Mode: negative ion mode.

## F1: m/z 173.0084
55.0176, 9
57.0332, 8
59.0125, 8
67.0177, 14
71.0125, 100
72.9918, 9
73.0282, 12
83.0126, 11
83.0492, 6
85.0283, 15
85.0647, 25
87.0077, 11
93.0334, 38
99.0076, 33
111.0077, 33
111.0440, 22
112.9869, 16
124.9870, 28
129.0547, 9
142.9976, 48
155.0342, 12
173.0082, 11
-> Composition C6H5O6-; not identified further. Collision energy 27.5.

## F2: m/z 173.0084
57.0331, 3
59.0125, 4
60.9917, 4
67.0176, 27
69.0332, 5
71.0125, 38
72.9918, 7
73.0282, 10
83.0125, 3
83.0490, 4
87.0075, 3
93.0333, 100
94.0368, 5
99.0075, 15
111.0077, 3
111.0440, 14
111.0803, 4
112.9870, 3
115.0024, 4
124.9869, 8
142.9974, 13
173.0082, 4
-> Composition C6H5O6-; not identified further. Collision energy 27.5.

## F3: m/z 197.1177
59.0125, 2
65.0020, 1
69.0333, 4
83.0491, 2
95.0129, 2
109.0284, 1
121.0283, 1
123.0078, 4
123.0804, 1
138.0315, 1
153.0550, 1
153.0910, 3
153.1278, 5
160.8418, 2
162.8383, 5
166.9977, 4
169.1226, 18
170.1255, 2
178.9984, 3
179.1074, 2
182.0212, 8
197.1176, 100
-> Tentative composition C11H17O3-. The call may need more than this one scan. Collision energy 27.5.

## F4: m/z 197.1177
59.0125, 1
69.0334, 3
83.0489, 2
95.0127, 1
121.0285, 1
123.0078, 4
137.0234, 1
138.0313, 1
141.0910, 1
151.1118, 1
153.0549, 1 (C8H9O3-)
153.0913, 3 (C9H13O2-)
153.1275, 5
162.8387, 1
166.9980, 4
169.1227, 20 (C10H17O2-)
170.1259, 2
178.9979, 1
179.0339, 1
179.1070, 2 (C11H15O2-)
182.0215, 5
197.1177, 100 (C11H17O3- (precursor))
-> Tentative composition C11H17O3-. The call may need more than this one scan. Collision energy 27.5.

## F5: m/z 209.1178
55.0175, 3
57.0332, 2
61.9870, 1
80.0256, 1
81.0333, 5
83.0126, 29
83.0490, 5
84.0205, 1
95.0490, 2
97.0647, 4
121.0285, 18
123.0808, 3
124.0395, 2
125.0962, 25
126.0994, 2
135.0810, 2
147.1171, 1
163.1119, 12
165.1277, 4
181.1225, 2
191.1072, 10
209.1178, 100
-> Tentative composition C12H17O3-. The call may need more than this one scan. Collision energy 27.5.

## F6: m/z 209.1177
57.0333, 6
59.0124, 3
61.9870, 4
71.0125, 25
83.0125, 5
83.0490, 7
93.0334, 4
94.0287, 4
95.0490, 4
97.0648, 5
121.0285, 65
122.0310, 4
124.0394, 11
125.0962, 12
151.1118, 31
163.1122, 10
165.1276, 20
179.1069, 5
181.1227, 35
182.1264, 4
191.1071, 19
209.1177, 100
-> Tentative composition C12H17O3-. The call may need more than this one scan. Collision energy 27.5.

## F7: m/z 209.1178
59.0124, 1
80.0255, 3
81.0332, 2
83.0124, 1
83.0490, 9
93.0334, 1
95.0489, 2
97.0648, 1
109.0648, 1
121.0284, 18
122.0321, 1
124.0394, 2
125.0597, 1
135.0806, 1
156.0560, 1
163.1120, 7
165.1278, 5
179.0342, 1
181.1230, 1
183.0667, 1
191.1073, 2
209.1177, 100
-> Neutral losses: H2O to 191.1073, CO2 to 165.1278, CH2O2 to 163.1120. No confident formula. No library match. Collision energy 27.5.

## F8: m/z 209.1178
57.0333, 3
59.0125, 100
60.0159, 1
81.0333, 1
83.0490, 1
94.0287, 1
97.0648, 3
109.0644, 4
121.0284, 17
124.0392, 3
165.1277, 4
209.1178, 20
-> Tentative composition C12H17O3-. The call may need more than this one scan. Collision energy 27.5.

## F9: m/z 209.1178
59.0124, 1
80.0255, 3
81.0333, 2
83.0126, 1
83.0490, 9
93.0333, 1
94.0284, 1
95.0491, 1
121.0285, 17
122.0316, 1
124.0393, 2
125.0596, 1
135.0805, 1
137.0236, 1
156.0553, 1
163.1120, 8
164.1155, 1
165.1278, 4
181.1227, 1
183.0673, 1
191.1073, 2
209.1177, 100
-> Tentative composition C12H17O3-. The call may need more than this one scan. Collision energy 27.5.

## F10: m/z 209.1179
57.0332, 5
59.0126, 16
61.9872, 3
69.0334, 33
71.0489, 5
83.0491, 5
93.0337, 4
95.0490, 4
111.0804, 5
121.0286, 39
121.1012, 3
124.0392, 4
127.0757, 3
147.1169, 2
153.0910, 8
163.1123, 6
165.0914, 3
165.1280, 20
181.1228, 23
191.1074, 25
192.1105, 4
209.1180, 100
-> Tentative composition C12H17O3-. The call may need more than this one scan. Collision energy 27.5.

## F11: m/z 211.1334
59.0125, 1
61.9869, 1
69.0332, 1
83.0490, 1
95.0126, 1
109.0287, 1 (C6H5O2-)
125.0232, 1
155.1066, 1
165.1277, 1
167.1070, 1 (C10H15O2-)
167.1432, 2
183.1383, 15 (C11H19O2-)
184.1417, 2
193.1227, 4 (C12H17O2-)
194.1255, 1
211.1334, 100 (C12H19O3- (precursor))
-> Tentative composition C12H19O3-. The call may need more than this one scan. Collision energy 27.5.

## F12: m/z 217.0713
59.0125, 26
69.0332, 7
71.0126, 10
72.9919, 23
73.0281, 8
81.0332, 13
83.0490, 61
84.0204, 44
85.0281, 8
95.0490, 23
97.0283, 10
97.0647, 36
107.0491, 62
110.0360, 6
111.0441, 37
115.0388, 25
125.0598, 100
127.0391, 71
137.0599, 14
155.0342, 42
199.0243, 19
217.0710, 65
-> Likely formula C9H14O6 ([M-H]-, ion C9H13O6-). Collision energy 27.5.

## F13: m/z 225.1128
59.0125, 10
80.0254, 2
81.0333, 5
83.0490, 4
84.0203, 3
97.0282, 11
99.0076, 2
109.0648, 45
110.0361, 7
110.0680, 2
121.0646, 4
135.0805, 5
136.0520, 3
142.0263, 9
161.0963, 3
163.1120, 26 (C11H15O-)
164.1153, 3
179.1064, 2
181.1226, 18 (C11H17O2-)
207.1020, 100 (C12H15O3-)
208.1053, 9
225.1127, 90 (C12H17O4- (precursor))
-> Tentative composition C12H17O4-. The call may need more than this one scan. Collision energy 27.5.

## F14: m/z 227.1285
80.0255, 2
81.0332, 2
83.0490, 9
84.0204, 4
95.0489, 1
135.0803, 1
163.1120, 8 (C11H15O-)
165.1279, 4 (C11H17O-)
181.1233, 1
191.1068, 2
209.1177, 100 (C12H17O3-)
210.1210, 10
227.1284, 3 (C12H19O4- (precursor))
-> Tentative composition C12H19O4-. The call may need more than this one scan. Collision energy 27.5.

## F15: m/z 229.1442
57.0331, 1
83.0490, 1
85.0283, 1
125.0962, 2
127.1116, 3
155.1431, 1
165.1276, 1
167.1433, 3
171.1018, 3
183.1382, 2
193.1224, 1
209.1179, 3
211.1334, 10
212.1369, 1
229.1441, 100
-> Neutral losses: H2O to 211.1334, CH2O2 to 183.1382, C2H2O3 to 155.1431. No confident formula. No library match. Collision energy 27.5.

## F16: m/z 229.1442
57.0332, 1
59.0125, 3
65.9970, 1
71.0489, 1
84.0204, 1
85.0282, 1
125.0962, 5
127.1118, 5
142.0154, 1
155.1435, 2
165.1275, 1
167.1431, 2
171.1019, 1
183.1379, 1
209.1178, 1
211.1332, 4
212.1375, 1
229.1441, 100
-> Neutral losses: H2O to 211.1332, CH2O2 + H2O to 165.1275, C2H2O3 to 155.1435. No confident formula. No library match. Collision energy 27.5.

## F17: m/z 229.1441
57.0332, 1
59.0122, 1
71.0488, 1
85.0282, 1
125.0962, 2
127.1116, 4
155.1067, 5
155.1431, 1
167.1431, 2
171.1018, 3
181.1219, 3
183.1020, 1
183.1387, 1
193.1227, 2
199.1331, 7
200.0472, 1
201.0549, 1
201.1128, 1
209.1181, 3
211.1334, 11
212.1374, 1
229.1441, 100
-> Neutral losses: H2O to 211.1334, CH2O to 199.1331, 2 H2O to 193.1227, CH2O2 to 183.1387. No confident formula. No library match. Collision energy 27.5.

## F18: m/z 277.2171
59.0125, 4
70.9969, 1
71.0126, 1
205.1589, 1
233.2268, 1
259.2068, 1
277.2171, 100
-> Neutral losses: H2O to 259.2068, CO2 to 233.2268. No confident formula. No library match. Collision energy 27.5.

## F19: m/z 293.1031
59.0124, 5
71.0125, 5
89.0231, 4
107.0489, 5
129.0699, 4
135.0443, 2
143.0491, 12
145.0286, 9
155.0856, 7
158.0367, 12 (C10H6O2-•)
167.0855, 3
173.0600, 17 (C11H9O2-)
177.0698, 5
183.0807, 100 (C13H11O-)
184.0840, 7
193.0656, 5 (C14H9O-)
195.0808, 39 (C14H11O-)
198.0674, 3
213.0914, 23 (C14H13O2-)
231.1024, 19 (C14H15O3-)
249.1131, 4 (C14H17O4-)
293.1032, 84 (C15H17O6- (precursor))
-> Likely formula C15H18O6 ([M-H]-, ion C15H17O6-). Collision energy 27.5.
Chance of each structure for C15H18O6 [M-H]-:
  14% C=C1CC(O)C2C(OC(=O)C2(O)CO)C2C(=C)C(=O)CC12
  86% something else

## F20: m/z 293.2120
59.0125, 5
71.0126, 4
89.0231, 2
95.0489, 1
101.0231, 1
111.0804, 1
113.0234, 1
113.0963, 1 (C7H13O-)
131.0336, 1
161.0449, 2
167.1072, 1 (C10H15O2-)
179.1429, 1
195.1385, 14 (C12H19O2-)
205.1232, 1 (C13H17O2-)
205.1592, 1 (C14H21O-)
221.1550, 1 (C14H21O2-)
223.1335, 8 (C13H19O3-)
224.1361, 1
228.1373, 1
256.1314, 3
275.2016, 8 (C18H27O2-)
293.2122, 100 (C18H29O3- (precursor))
-> Tentative composition C18H29O3-. The call may need more than this one scan. Collision energy 27.5.

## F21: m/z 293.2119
57.0331, 1
59.0125, 6
71.0125, 4
73.0282, 1
80.9637, 1
85.0283, 1
89.0233, 3
96.9589, 1
101.0231, 1
113.0958, 1
131.0337, 1
161.0445, 2
179.1437, 1 (C12H19O-)
195.1387, 16 (C12H19O2-)
205.1228, 2 (C13H17O2-)
205.1594, 1 (C14H21O-)
223.1337, 10 (C13H19O3-)
228.1366, 2
235.1696, 2 (C15H23O2-)
256.1316, 3
275.2017, 7 (C18H27O2-)
293.2122, 100 (C18H29O3- (precursor))
-> Tentative composition C18H29O3-. The call may need more than this one scan. Collision energy 27.5.

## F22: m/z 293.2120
59.0125, 5
71.0126, 4
89.0231, 2
95.0489, 1
101.0231, 1
111.0804, 1
113.0234, 1
113.0963, 1 (C7H13O-)
131.0336, 1
161.0449, 2
167.1072, 1 (C10H15O2-)
179.1429, 1
195.1385, 14 (C12H19O2-)
205.1232, 1 (C13H17O2-)
205.1592, 1 (C14H21O-)
221.1550, 1 (C14H21O2-)
223.1335, 8 (C13H19O3-)
224.1361, 1
228.1373, 1
256.1314, 3
275.2016, 8 (C18H27O2-)
293.2122, 100 (C18H29O3- (precursor))
-> Tentative composition C18H29O3-. The call may need more than this one scan. Collision energy 27.5.

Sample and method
Species named by the depositors: Catalpa ovata
Acquired on: Q Exactive
Project: Reference metabolome of Catalpa ovata, several tissues, redundant spectra removed
